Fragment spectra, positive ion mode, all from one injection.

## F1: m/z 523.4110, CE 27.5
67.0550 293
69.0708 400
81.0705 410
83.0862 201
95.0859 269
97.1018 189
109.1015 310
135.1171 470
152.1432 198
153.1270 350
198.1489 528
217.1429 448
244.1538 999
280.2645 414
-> Tentative formulas, best first: C30H55N2O5+ (score 0.62, explains 89%). If C30H55N2O5+: main product ions: 280.2645 C18H34NO+, 244.1538 C12H22NO4+, 217.1429 C11H21O4+, 198.1489 C11H20NO2+, 153.1270 C10H17O+, 152.1432 C10H18N+, 135.1171 C10H15+, 109.1015 C8H13+, 97.1018 C7H13+, 95.0859 C7H11+, 83.0862 C6H11+, 81.0705 C6H9+, 69.0708 C5H9+, 67.0550 C5H7+.

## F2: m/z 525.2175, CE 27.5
81.0343 77 C5H5O+
85.0292 91 C4H5O2+
97.0289 41 C5H5O2+
99.0445 999 C5H7O2+
117.0549 96 C5H9O3+
127.0391 40 C6H7O3+
261.0971 100 C11H17O7+
-> C22H37O14+; most likely C22H36O14 as [M+H]+. No structure assigned. Likely class: Saccharolipids.

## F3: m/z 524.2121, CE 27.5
85.0291 236 C4H5O2+
97.0291 69 C5H5O2+
127.0390 49 C6H7O3+
131.0493 260 C9H7O+
132.0526 102
137.0599 56 C8H9O2+
145.0499 43 C6H9O4+
163.0753 89 C10H11O2+
167.0703 99 C9H11O3+
178.0865 63 C10H12NO2+
194.0813 999 C10H12NO3+
356.1359 72
362.1593 52 C19H24NO6+
524.2134 459 precursor
-> Best ion formula, uncertain: C25H34NO11+.

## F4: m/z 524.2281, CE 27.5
119.0493 109 C8H7O+
121.0650 625 C8H9O+
133.0282 83 C8H5O2+
137.0597 212 C8H9O2+
145.0285 298 C9H5O2+
147.0440 133 C9H7O2+
177.0545 999 C10H9O3+
192.0652 158 C10H10NO3+
201.0547 422 C12H9O3+
312.1228 292 C18H18NO4+
355.1157 120
462.1901 167 C27H28NO6+
492.2010 300 C28H30NO7+
524.2335 167 precursor
-> Best ion formula, uncertain: C29H34NO8+.

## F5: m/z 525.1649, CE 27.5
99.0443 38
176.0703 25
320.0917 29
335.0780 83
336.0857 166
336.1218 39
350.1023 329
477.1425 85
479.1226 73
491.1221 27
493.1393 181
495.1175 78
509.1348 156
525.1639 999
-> Losses from the precursor: CH4O to 493.1393, C2H6O to 479.1226. By mass alone: 99.0443 C5H7O2+. Tentative formulas, best first: C30H25N2O7+ (score 0.16, explains 85%).

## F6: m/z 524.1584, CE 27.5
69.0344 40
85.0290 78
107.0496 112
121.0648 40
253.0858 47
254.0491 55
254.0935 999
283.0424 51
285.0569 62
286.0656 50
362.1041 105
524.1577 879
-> Tentative formulas, best first: C24H30NO10S+ (score 0.64, explains 96%). If C24H30NO10S+: peaks explained: 362.1041 C21H16NO5+, 283.0424 C16H11O3S+, 254.0491 C11H12NO4S+, 253.0858 C16H13O3+, 121.0648 C8H9O+, 107.0496 C7H7O+, 85.0290 C4H5O2+, 69.0344 C4H5O+.

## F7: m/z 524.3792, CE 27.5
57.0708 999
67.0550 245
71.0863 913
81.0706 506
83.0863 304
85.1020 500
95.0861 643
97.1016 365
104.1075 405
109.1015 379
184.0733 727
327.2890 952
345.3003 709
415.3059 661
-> By mass alone: 109.1015 C8H13+, 104.1075 C5H14NO+, 97.1016 C7H13+, 95.0861 C7H11+, 83.0863 C6H11+, 81.0706 C6H9+. Possible markers: 104.1075 (choline).

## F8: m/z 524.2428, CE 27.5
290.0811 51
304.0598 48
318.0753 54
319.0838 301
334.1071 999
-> Tentative formulas, best first: C33H34NO5+ (score 0.70, explains 90%); C25H38N3O7S+ (score 0.09, explains 96%). If C33H34NO5+: fragments: 334.1071 C20H16NO4+, 318.0753 C19H12NO4+, 304.0598 C18H10NO4+, 290.0811 C18H12NO3+.

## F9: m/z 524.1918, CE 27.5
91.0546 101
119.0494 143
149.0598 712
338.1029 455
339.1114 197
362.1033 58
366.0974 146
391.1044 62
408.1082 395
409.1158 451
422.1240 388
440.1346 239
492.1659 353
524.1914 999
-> Losses from the precursor: CH4O to 492.1659. Tentative formulas, best first: C28H30NO9+ (score 0.87, explains 96%). If C28H30NO9+: fragment formulas: 492.1659 C27H26NO8+, 440.1346 C23H22NO8+, 422.1240 C23H20NO7+, 408.1082 C22H18NO7+, 366.0974 C20H16NO6+, 362.1033 C21H16NO5+, 338.1029 C19H16NO5+, 149.0598 C9H9O2+, 119.0494 C8H7O+, 91.0546 C7H7+.

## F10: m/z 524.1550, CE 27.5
320.0916 575 C19H14NO4+
336.1221 47 C20H18NO4+
348.0865 999 C20H14NO5+
349.0937 43
524.1530 625 precursor
-> [M+H]+ of C27H25NO10, probably Jadomycin S, Cc1cc(O)c2c(c1)C1OC(=O)C(CO)N1C1=C2C(=O)c2cccc(OC3CC(O)C(O)C(C)O3)c2C1=O.
Structure candidates for C27H25NO10 [M+H]+, most likely first: 0.70 Jadomycin S, Cc1cc(O)c2c(c1)C1OC(=O)C(CO)N1C1=C2C(=O)c2cccc(OC3CC(O)C(O)C(C)O3)c2C1=O | 0.30 none of these

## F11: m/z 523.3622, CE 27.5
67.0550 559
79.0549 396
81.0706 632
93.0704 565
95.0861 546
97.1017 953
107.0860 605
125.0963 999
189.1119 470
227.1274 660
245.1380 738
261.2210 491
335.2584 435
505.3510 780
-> Losses from the precursor: H2O to 505.3510. By mass alone: 125.0963 C8H13O+, 107.0860 C8H11+, 97.1017 C7H13+, 95.0861 C7H11+, 93.0704 C7H9+, 81.0706 C6H9+, 79.0549 C6H7+.

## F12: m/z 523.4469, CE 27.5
69.0705 219 C5H9+
81.0705 289 C6H9+
83.0862 213 C6H11+
95.0860 271 C7H11+
97.1018 146 C7H13+
109.1018 145 C8H13+
135.1169 140 C10H15+
180.1749 169 C12H22N+
198.1490 719 C11H20NO2+
216.1595 283 C11H22NO3+
226.1802 999 C13H24NO2+
244.1908 350 C13H26NO3+
280.2638 183 C18H34NO+
308.2943 166 C20H38NO+
-> Best ion formula, uncertain: C31H59N2O4+.

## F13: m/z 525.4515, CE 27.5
69.0705 75 C5H9+
71.0499 100 C4H7O+
71.0862 169 C5H11+
81.0705 112 C6H9+
81.9359 77
83.0862 77 C6H11+
95.0862 135 C7H11+
95.9475 65
97.1022 66 C7H13+
99.0810 290 C6H11O+
271.2260 999 C16H31O3+
300.0753 83
368.6957 79
413.6528 79
-> Best ion formula, uncertain: C32H61O5+.

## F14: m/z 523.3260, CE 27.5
67.0552 331 C5H7+
81.0344 267 C5H5O+
81.0705 433 C6H9+
91.0548 188 C7H7+
93.0703 247 C7H9+
95.0862 321 C7H11+
99.0446 999 C5H7O2+
109.1017 174 C8H13+
131.0858 214 C10H11+
371.2585 280 C24H35O3+
389.2676 207 C24H37O4+
407.2773 189
487.3081 270
505.3145 239 C29H45O7+
-> Best ion formula, uncertain: C29H47O8+.

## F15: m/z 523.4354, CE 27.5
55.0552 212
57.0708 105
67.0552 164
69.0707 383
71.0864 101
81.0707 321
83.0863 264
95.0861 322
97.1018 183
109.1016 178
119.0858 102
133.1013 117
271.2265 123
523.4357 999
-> By mass alone: 133.1013 C10H13+, 119.0858 C9H11+, 109.1016 C8H13+, 97.1018 C7H13+, 95.0861 C7H11+, 83.0863 C6H11+.

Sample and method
Species named by the depositors: Coptis chinensis
Instrument: Q Exactive
Dataset: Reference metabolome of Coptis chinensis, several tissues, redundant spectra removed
